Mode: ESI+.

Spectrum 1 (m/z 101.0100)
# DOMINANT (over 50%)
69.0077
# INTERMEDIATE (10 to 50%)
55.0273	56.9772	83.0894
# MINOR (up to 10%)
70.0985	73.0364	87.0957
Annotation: Reads as inorganic or metal-containing ion. A better scan would help confirm this. Eluted at 93 s.

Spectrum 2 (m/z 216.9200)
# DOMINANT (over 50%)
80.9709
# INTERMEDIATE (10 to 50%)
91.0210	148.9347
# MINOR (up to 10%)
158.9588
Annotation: Reads as inorganic or metal-containing ion. A better scan would help confirm this. Eluted at 106 s.

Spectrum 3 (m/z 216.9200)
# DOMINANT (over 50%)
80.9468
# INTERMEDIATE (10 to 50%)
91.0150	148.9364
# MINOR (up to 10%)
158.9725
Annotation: Reads as inorganic or metal-containing ion. Eluted at 104 s.

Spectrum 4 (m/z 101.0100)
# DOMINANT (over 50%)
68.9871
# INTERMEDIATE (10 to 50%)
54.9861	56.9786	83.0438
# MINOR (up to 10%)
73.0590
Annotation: Reads as inorganic or metal-containing ion. Eluted at 88 s.

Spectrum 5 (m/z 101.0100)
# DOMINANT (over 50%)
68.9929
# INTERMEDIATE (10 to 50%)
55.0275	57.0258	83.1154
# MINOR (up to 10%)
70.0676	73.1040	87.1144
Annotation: Reads as inorganic or metal-containing ion. A better scan would help confirm this. Eluted at 96 s.

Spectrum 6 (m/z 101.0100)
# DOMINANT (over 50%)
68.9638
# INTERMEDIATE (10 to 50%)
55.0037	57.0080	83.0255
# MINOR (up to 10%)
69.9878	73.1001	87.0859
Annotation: Reads as inorganic or metal-containing ion. A better scan would help confirm this. Eluted at 97 s.

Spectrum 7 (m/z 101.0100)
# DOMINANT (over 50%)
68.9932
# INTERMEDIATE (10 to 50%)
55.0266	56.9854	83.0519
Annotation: Reads as inorganic or metal-containing ion. A better scan would help confirm this. Eluted at 90 s.

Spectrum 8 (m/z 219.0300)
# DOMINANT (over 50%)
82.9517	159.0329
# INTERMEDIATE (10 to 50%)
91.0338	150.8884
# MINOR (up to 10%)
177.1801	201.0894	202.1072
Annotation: Reads as inorganic or metal-containing ion. A better scan would help confirm this. Eluted at 106 s.

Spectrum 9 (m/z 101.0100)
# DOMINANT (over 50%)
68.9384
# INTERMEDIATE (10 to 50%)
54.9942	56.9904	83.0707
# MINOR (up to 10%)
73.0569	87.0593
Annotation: Reads as inorganic or metal-containing ion. A better scan would help confirm this. Eluted at 91 s.

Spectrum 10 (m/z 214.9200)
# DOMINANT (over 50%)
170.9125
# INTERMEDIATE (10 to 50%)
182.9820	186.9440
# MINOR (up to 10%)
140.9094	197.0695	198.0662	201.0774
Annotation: Reads as inorganic or metal-containing ion. A better scan would help confirm this. Eluted at 94 s.

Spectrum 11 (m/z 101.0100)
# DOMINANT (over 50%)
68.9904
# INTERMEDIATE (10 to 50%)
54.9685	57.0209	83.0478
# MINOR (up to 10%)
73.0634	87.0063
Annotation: Reads as inorganic or metal-containing ion. A better scan would help confirm this. Eluted at 89 s.

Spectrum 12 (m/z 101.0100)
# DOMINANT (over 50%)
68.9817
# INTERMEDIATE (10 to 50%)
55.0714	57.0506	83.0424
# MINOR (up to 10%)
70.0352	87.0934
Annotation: Reads as inorganic or metal-containing ion. A better scan would help confirm this. Eluted at 98 s.

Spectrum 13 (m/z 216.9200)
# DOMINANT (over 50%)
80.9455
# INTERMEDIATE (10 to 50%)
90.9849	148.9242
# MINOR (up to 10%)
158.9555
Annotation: Reads as inorganic or metal-containing ion. Eluted at 105 s.

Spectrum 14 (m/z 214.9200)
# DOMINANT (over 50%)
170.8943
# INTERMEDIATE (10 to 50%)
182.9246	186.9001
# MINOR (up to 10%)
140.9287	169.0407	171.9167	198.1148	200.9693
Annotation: Reads as inorganic or metal-containing ion. A better scan would help confirm this. Eluted at 95 s.

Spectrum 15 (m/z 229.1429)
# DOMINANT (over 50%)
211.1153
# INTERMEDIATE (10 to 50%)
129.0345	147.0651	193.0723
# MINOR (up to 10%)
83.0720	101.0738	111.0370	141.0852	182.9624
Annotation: Tentative composition C12H21O4+. A better scan would help confirm this. Some main peaks are unassigned, so the spectrum may be mixed. Eluted at 86 s.

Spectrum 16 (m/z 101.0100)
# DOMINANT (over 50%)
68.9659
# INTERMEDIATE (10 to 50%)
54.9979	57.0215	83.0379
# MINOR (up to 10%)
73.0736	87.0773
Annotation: Reads as inorganic or metal-containing ion. A better scan would help confirm this. Eluted at 92 s.

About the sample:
Organism or sample type: Homo sapiens
MS platform: LTQ Orbitrap Velos (Thermo Scientific)
Study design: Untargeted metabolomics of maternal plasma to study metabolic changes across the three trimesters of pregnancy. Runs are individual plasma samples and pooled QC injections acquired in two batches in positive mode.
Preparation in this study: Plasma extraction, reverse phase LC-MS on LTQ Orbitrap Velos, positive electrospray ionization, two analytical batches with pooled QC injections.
Material: maternal plasma
Study: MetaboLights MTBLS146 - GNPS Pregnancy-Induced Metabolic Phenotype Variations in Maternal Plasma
Tags: Homo sapiens
MassIVE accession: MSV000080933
